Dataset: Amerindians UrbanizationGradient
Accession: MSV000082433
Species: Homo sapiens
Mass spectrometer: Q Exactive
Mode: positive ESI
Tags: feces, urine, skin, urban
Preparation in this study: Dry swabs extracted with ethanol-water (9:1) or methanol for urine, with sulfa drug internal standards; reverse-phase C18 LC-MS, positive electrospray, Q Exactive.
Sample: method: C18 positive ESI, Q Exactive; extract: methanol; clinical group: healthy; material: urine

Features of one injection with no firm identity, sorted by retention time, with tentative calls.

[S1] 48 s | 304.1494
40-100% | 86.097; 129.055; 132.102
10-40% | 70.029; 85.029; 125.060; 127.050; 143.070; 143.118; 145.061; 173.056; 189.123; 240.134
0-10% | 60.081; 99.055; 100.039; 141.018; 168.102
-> C12H22N3O6+; most likely C12H21N3O6 as [M+H]+. No structure assigned. A better scan would help confirm this. Confidence 0.86.
Assigned peaks: m/z 60.081 C3H10N+ | m/z 70.029 C3H4NO+ | m/z 85.029 C4H5O2+ | m/z 86.097 C5H12N+ | m/z 99.055 C4H7N2O+ | m/z 100.039 C4H6NO2+ | m/z 125.060 C7H9O2+ | m/z 127.050 C5H7N2O2+ | m/z 129.055 C6H9O3+ | m/z 132.102 C6H14NO2+ | m/z 141.018 C6H5O4+ | m/z 143.070 C7H11O3+ | m/z 143.118 C7H15N2O+ | m/z 145.061 C5H9N2O3+ | m/z 168.102 C9H14NO2+ | m/z 173.056 C6H9N2O4+ | m/z 189.123 C8H17N2O3+ | m/z 240.134 C11H18N3O3+ loss of CH2O2 + H2O

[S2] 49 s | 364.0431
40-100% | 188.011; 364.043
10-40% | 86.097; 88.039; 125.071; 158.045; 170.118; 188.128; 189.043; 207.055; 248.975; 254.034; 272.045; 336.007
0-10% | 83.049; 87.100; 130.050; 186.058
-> Mass differences fit C6H8O6 to 188.011. Fragments with one fitting formula: 130.050 C5H8NO3+, 125.071 C6H9N2O+, 88.039 C3H6NO2+, 86.097 C5H12N+, 83.049 C5H7O+. Often a marker: 86.097 (leucine or isoleucine immonium); isomers are possible.

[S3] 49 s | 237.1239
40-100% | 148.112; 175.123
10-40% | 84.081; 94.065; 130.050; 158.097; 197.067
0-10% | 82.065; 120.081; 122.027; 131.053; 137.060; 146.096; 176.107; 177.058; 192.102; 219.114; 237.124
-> C12H17N2O3+; most likely C12H16N2O3 as [M+H]+. No structure assigned. Confidence 0.73.
Assigned peaks: m/z 82.065 C5H8N+ | m/z 84.081 C5H10N+ | m/z 94.065 C6H8N+ | m/z 120.081 C8H10N+ | m/z 130.050 C5H8NO3+ | m/z 137.060 C8H9O2+ | m/z 146.096 C10H12N+ loss of C2H5NO3 | m/z 148.112 C10H14N+ loss of C2H3NO3 | m/z 158.097 C11H12N+ loss of CH5NO3 | m/z 175.123 C11H15N2+ loss of CH2O3 | m/z 176.107 C11H14NO+ loss of CH3NO2 | m/z 192.102 C11H14NO2+ loss of CH3NO | m/z 219.114 C12H15N2O2+ loss of H2O | m/z 237.124 precursor

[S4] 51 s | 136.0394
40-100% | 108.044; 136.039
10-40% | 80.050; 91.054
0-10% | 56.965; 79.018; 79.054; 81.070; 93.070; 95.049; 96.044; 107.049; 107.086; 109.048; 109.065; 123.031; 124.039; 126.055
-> [M+H-H2O]+ of C7H7NO3; best candidate, uncertain: 5-Aminosalicylic acid, Nc1ccc(O)c(C(=O)O)c1. Likely class: Benzene and substituted derivatives. Confidence 0.64.
Structure candidates for C7H7NO3 [M+H-H2O]+, most likely first: 0.64 5-Aminosalicylic acid, Nc1ccc(O)c(C(=O)O)c1 | 0.06 3-Hydroxyanthranilic acid, Nc1c(O)cccc1C(=O)O | 0.04 3-aminosalicylic acid, Nc1cccc(C(=O)O)c1O | 0.26 something else
Assigned peaks: m/z 80.050 C5H6N+ loss of C2O2 | m/z 108.044 C6H6NO+ loss of CO | m/z 136.039 precursor

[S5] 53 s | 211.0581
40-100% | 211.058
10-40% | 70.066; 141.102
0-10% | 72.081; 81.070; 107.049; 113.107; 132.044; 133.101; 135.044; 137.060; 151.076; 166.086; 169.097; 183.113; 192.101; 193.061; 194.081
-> Fragments with one fitting formula: 81.070 C6H9+.

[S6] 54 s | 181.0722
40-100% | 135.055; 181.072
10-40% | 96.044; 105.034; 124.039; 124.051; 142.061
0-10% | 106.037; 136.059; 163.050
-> The ion is C7H9N4O2+.

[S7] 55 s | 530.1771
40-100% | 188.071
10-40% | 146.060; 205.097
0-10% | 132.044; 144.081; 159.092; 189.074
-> Candidate ion formulas, none certain: C25H28N3O10+ (score 0.17, explains 93%).

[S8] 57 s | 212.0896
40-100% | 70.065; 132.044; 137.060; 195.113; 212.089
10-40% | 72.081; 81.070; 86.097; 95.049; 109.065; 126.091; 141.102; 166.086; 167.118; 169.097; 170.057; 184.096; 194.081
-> The ion is C8H15NNaO4+. This ion alone may not settle the call.

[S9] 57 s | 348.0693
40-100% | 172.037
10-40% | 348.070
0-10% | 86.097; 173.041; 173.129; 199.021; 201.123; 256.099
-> C14H15NNaO8+; most likely C14H15NO8 as [M+Na]+. No structure assigned. Likely class: Organooxygen compounds. Confidence 0.84.
Structure candidates for C14H15NO8 [M+Na]+, most likely first: 0.08 Dihyroxy-1H-indole glucuronide I, O=C(O)C1OC(Oc2cc3[nH]ccc3cc2O)C(O)C(O)C1O | 0.05 O=C1Nc2ccccc2C1OC1OC(C(=O)O)C(O)C(O)C1O (in silico) | 0.87 something else
Assigned peaks: m/z 172.037 C8H7NNaO2+ | m/z 348.070 precursor

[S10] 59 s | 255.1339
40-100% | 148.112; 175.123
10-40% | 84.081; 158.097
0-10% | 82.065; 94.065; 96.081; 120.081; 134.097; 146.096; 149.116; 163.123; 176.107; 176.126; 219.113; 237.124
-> Likely pyrraline, NC(CCCCn1c(C=O)ccc1CO)C(=O)O (C12H18N2O4, [M+H]+). Likely class: Carboxylic acids and derivatives. Confidence 0.70.
Structure candidates for C12H18N2O4 [M+H]+, most likely first: 0.70 pyrraline, NC(CCCCn1c(C=O)ccc1CO)C(=O)O | 0.04 NC(CCCCc1cc(CO)[nH]c1C=O)C(=O)O | 0.26 something else
Assigned peaks: m/z 84.081 C5H10N+ | m/z 94.065 C6H8N+ | m/z 148.112 C10H14N+ | m/z 158.097 C11H12N+ loss of CH7NO4 | m/z 175.123 C11H15N2+ loss of CH4O4 | m/z 176.107 C11H14NO+ loss of CH5NO3 | m/z 219.113 C12H15N2O2+ loss of 2 H2O | m/z 237.124 C12H17N2O3+ loss of H2O

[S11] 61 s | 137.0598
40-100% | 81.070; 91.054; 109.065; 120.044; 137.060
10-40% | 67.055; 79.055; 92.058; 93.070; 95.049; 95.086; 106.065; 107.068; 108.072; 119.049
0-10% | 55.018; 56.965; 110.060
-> C8H9O2+; most likely C8H8O2 as [M+H]+. No structure assigned. Confidence 0.79.
Structure candidates for C8H8O2 [M+H]+, most likely first: 0.05 4-ethylcyclohexa-3,5-diene-1,2-dione, CCC1=CC(=O)C(=O)C=C1 | 0.05 3-ethylcyclohexa-3,5-diene-1,2-dione, CCC1=CC=CC(=O)C1=O | 0.04 2,6-Dimethylbenzoquinone, CC1=CC(=O)C=C(C)C1=O | 0.86 something else
Assigned peaks: m/z 55.018 C3H3O+ loss of C5H6O | m/z 67.055 C5H7+ loss of C3H2O2 | m/z 79.055 C6H7+ loss of C2H2O2 | m/z 81.070 C6H9+ loss of C2O2 | m/z 91.054 C7H7+ loss of CH2O2 | m/z 93.070 C7H9+ loss of CO2 | m/z 95.049 C6H7O+ loss of C2H2O | m/z 109.065 C7H9O+ loss of CO | m/z 119.049 C8H7O+ loss of H2O | m/z 137.060 precursor

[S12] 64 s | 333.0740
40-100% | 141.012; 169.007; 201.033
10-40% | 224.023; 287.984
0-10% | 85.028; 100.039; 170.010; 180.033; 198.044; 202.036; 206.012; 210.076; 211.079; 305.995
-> Likely COC(=O)Cc1cn(C2OC(CO)C(O)C2O)c(=S)[nH]c1=O (C12H16N2O7S, [M+H]+). Likely class: Pyrimidine nucleosides. Confidence 0.73.
Structure candidates, most likely first: 0.73 COC(=O)Cc1cn(C2OC(CO)C(O)C2O)c(=S)[nH]c1=O as [M+H]+ | 0.04 COC(=O)CSc1[nH]c(=O)cc[n+]1C1OC(CO)C(O)C1O as [M+H]+ | 0.23 something else
Assigned peaks: m/z 141.012 C5H5N2OS+ | m/z 169.007 C6H5N2O2S+ | m/z 201.033 C7H9N2O3S+ (*n1cc(CC(=O)OC)c(=O)[nH]c1=S) | m/z 224.023 C6H10NO6S+

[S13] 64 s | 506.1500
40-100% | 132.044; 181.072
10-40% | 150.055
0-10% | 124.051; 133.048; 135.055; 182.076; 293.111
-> Tentative composition C21H24N5O10+. Confidence 0.61.
Structure candidates for C21H23N5O10 [M+H]+, most likely first: 0.16 Cn1c(=O)c2c(ncn2CNc2ccccc2C(=O)OC2OC(C(=O)O)C(O)C(O)C2O)n(C)c1=O (in silico) | 0.84 something else
Assigned peaks: m/z 132.044 C8H6NO+ | m/z 150.055 C8H8NO2+ | m/z 181.072 C7H9N4O2+

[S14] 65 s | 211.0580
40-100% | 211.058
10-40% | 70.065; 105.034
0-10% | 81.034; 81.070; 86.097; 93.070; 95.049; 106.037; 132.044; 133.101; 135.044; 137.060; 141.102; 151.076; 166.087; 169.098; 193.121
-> Fragments with one fitting formula: 81.070 C6H9+, 81.034 C5H5O+.

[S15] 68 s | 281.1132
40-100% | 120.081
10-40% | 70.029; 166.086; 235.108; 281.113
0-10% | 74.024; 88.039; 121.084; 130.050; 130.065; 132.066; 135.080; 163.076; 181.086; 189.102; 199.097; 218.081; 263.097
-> [M+H]+ of C13H16N2O5; best candidate, uncertain: beta-aspartyl-phenylalanine, NC(CC(=O)NC(Cc1ccccc1)C(=O)O)C(=O)O. Confidence 0.61.
Structure candidates for C13H16N2O5 [M+H]+, most likely first: 0.61 beta-aspartyl-phenylalanine, NC(CC(=O)NC(Cc1ccccc1)C(=O)O)C(=O)O | 0.05 Asp-Phe, NC(CC(=O)O)C(=O)NC(Cc1ccccc1)C(=O)O | 0.34 something else
Assigned peaks: m/z 70.029 C3H4NO+ | m/z 74.024 C2H4NO2+ | m/z 120.081 C8H10N+ | m/z 130.050 C5H8NO3+ | m/z 135.080 C9H11O+ | m/z 163.076 C10H11O2+ | m/z 166.086 C9H12NO2+ | m/z 181.086 C10H13O3+ | m/z 189.102 C11H13N2O+ loss of C2H4O4 | m/z 199.097 C10H15O4+ loss of C3H2N2O | m/z 235.108 C12H15N2O3+ loss of CH2O2 | m/z 281.113 precursor
